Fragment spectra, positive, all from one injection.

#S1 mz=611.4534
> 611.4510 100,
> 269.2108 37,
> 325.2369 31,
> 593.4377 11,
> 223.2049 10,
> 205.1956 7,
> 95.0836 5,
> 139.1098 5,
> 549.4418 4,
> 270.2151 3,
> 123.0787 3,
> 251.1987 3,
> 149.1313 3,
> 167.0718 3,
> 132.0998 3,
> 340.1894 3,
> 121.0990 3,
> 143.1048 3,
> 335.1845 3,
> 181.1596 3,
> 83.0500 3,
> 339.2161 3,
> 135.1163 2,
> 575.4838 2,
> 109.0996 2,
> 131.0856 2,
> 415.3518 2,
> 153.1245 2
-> Neutral losses: H2O to 593.4377. Low-mass fragments fit 135.1163 C10H15+, 131.0856 C10H11+, 83.0500 C5H7O+. No formula scored well. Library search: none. Retention time: 286 s.

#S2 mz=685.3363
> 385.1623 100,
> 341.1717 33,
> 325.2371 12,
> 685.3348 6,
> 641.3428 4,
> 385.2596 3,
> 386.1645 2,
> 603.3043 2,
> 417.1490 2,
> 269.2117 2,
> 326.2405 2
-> Ranked ion formulas (unconfirmed): C39H50NaO9+, score 0.24. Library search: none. Retention time: 288 s.

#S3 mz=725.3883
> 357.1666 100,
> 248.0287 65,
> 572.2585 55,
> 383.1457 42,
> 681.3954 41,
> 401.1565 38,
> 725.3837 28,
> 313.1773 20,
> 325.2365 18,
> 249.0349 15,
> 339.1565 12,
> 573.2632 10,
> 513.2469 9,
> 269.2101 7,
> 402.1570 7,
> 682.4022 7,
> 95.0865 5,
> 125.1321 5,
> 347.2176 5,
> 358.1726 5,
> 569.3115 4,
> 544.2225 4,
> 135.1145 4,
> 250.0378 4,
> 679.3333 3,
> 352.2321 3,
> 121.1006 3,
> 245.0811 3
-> Neutral losses: CO2 to 681.3954. Low-mass fragments fit 125.1321 C9H17+, 95.0865 C7H11+. Ranked ion formulas (unconfirmed): C39H58NaO11+, score 0.11. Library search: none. Retention time: 289 s.

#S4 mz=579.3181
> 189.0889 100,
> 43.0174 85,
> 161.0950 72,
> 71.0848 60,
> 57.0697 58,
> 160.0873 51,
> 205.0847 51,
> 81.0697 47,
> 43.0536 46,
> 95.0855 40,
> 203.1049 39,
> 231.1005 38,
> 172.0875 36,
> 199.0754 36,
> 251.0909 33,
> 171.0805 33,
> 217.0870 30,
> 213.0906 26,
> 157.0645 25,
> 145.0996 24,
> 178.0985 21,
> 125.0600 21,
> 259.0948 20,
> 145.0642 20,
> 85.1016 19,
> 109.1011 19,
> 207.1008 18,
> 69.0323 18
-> Ion formula probably C31H47O10+. Confidence 0.77. Retention time: 290 s.
Peak formulas, by exact mass: 43.0174 C2H3O+; 43.0536 C3H7+; 57.0697 C4H9+; 69.0323 C4H5O+; 71.0848 C5H11+; 81.0697 C6H9+; 85.1016 C6H13+; 95.0855 C7H11+; 109.1011 C8H13+; 125.0600 C7H9O2+; 145.0642 C10H9O+; 145.0996 C11H13+; 157.0645 C11H9O+; 161.0950 C11H13O+; 171.0805 C12H11O+; 199.0754 C13H11O2+; 203.1049 C13H15O2+; 205.0847 C12H13O3+; 207.1008 C12H15O3+; 213.0906 C14H13O2+; 217.0870 C13H13O3+; 231.1005 C14H15O3+; 251.0909 C13H15O5+; 259.0948 C15H15O4+

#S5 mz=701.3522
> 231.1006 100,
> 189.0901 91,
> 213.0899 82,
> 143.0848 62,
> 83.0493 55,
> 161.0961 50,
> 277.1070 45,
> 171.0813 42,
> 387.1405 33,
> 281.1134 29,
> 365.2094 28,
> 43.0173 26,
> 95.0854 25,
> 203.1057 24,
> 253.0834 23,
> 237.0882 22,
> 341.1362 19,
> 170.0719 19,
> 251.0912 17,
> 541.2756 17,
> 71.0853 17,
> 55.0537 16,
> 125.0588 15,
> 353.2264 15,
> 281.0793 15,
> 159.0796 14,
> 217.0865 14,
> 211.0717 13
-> Ion formula probably C36H54NaO12+. This scan alone may not settle the call. Confidence 0.76. Retention time: 293 s.
Peak formulas, by exact mass: 43.0173 C2H3O+; 55.0537 C4H7+; 71.0853 C5H11+; 83.0493 C5H7O+; 95.0854 C7H11+; 125.0588 C7H9O2+; 143.0848 C11H11+; 159.0796 C11H11O+; 161.0961 C11H13O+; 171.0813 C12H11O+; 189.0901 C12H13O2+; 203.1057 C13H15O2+; 211.0717 C12H12NaO2+; 213.0899 C14H13O2+; 217.0865 C13H13O3+; 231.1006 C14H15O3+; 237.0882 C14H14NaO2+; 251.0912 C13H15O5+; 277.1070 C15H17O5+; 281.1134 C16H18NaO3+

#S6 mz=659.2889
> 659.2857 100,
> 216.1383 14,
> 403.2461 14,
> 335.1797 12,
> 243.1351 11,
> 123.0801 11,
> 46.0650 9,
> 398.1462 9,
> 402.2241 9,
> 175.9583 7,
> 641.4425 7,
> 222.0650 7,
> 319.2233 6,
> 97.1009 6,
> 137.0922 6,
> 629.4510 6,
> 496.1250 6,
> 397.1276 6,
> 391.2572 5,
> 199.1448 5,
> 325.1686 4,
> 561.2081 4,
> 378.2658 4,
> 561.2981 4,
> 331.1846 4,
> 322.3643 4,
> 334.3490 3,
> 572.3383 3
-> Neutral losses: C12H20O10 to 335.1797. Low-mass fragments fit 97.1009 C7H13+, 46.0650 C2H8N+. No formula scored well. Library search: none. Retention time: 297 s.

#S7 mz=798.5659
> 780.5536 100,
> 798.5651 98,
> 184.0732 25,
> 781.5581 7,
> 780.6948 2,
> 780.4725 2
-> Likely formula C44H80NO9P ([M+H]+, ion C44H81NO9P+). Class: Glycerophospholipids. This scan alone may not settle the call. Confidence 0.84. Retention time: 297 s.
Peak formulas, by exact mass: 184.0732 C5H15NO4P+; 780.5536 C44H79NO8P+; 798.5651 C44H81NO9P+ (precursor)

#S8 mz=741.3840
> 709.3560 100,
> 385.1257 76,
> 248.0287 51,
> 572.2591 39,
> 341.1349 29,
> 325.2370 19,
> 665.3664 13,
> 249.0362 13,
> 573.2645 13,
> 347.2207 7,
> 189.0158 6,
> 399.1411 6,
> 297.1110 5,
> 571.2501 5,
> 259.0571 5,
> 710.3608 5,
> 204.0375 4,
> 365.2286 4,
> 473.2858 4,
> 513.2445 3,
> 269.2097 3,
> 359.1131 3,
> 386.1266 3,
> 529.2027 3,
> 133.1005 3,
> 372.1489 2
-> Ion formula probably C39H58NaO12+. Confidence 0.66. Retention time: 298 s.
Peak formulas, by exact mass: 189.0158 C8H6NaO4+; 249.0362 C10H10NaO6+; 259.0571 C12H12NaO5+; 325.2370 C19H33O4+; 709.3560 C38H54NaO11+

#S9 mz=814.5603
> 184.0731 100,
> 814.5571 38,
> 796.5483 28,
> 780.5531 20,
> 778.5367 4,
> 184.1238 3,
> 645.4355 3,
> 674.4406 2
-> Ion formula probably C44H81NO10P+. Class: Glycerophospholipids. Confidence 0.83. Retention time: 303 s.
Peak formulas, by exact mass: 184.0731 C5H15NO4P+; 796.5483 C44H79NO9P+; 814.5571 C44H81NO10P+ (precursor)

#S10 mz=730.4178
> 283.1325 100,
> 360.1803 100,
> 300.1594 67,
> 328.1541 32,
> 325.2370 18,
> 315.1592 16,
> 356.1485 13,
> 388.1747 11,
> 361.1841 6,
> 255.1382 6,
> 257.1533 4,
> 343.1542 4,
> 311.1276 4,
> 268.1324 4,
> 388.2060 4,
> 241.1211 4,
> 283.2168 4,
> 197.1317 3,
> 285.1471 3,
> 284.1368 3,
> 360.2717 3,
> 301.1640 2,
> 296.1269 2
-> Ranked ion formulas (unconfirmed): C40H60NO11+, score 0.17. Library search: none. Retention time: 308 s.

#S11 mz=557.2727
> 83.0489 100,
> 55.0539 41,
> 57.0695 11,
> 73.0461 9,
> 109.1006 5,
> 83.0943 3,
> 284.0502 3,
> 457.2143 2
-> Ion formula probably C29H42NaO9+. This scan alone may not settle the call. Confidence 0.71. Retention time: 312 s.
Peak formulas, by exact mass: 55.0539 C4H7+; 57.0695 C4H9+; 83.0489 C5H7O+; 109.1006 C8H13+

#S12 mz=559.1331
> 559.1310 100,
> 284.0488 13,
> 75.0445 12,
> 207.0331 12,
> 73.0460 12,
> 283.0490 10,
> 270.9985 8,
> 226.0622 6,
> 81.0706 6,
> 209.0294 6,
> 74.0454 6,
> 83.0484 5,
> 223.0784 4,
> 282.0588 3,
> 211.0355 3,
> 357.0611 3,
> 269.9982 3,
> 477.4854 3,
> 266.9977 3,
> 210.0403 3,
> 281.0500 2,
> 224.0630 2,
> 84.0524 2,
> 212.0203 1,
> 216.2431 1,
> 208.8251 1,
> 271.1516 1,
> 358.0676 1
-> Low-mass fragments fit 81.0706 C6H9+, 75.0445 C3H7O2+. No formula scored well. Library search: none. Retention time: 314 s.

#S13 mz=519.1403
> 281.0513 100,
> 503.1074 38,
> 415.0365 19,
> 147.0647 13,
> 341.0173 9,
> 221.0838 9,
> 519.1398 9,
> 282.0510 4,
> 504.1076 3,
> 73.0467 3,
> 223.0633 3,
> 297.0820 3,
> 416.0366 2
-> Reads as siloxane background ion. Confidence 0.95. Retention time: 315 s.

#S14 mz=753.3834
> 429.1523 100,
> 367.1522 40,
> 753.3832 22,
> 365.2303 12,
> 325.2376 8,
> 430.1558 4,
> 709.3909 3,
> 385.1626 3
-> Ranked ion formulas (unconfirmed): C40H58NaO12+, score 0.09. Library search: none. Retention time: 318 s.

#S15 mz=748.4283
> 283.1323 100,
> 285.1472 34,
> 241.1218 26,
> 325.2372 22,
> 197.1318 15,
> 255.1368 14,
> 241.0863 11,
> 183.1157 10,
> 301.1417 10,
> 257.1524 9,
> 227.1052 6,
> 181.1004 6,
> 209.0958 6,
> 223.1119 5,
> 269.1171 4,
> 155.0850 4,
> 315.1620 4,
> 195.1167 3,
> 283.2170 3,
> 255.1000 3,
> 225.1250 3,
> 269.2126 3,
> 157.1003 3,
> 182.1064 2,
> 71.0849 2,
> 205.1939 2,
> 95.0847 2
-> Ranked ion formulas (unconfirmed): C40H62NO12+, score 0.18. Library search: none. Retention time: 319 s.

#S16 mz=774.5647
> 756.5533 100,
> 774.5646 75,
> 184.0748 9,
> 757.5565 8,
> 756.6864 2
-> Likely formula C42H80NO9P ([M+H]+, ion C42H81NO9P+). Class: Glycerophospholipids. Confidence 0.77. Retention time: 326 s.
Peak formulas, by exact mass: 184.0748 C12H10NO+; 756.5533 C42H79NO8P+; 774.5646 C42H81NO9P+ (precursor)

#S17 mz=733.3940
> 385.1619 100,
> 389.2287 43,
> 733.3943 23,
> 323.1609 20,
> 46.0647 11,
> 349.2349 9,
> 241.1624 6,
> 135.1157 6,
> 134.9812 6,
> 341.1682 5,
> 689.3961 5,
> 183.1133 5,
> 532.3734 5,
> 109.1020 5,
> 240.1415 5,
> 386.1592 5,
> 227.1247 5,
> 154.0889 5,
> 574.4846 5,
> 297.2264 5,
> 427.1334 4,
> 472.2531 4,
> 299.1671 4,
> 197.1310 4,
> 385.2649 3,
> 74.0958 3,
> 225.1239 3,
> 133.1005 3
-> Low-mass fragments fit 109.1020 C8H13+, 46.0647 C2H8N+. No formula scored well. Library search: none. Retention time: 327 s.

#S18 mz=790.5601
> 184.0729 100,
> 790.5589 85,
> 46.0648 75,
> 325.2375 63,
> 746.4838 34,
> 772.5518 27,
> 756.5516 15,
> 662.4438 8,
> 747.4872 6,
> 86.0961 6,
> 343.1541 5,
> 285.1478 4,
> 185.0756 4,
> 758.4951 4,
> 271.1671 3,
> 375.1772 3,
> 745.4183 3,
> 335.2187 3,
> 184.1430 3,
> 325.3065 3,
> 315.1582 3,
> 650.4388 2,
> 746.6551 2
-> Tentatively the lipid PC 34:2;O2 (C42H80NO10P, [M+H]+). Confidence 0.66. Retention time: 333 s.
Peak formulas, by exact mass: 46.0648 C2H8N+; 86.0961 C5H12N+; 184.0729 C5H15NO4P+; 325.2375 C19H33O4+; 343.1541 C20H23O5+; 772.5518 C42H79NO9P+; 790.5589 C42H81NO10P+ (precursor)

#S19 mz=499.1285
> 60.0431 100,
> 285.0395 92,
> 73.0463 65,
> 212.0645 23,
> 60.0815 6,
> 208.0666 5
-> Low-mass fragments fit 60.0815 C3H10N+, 60.0431 C2H6NO+. No formula scored well. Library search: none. Retention time: 336 s.

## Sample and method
Species: Thapsia garganica
Preparation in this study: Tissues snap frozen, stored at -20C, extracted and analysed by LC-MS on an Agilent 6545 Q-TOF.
Project: Thapsia Chemical Defense
Tags: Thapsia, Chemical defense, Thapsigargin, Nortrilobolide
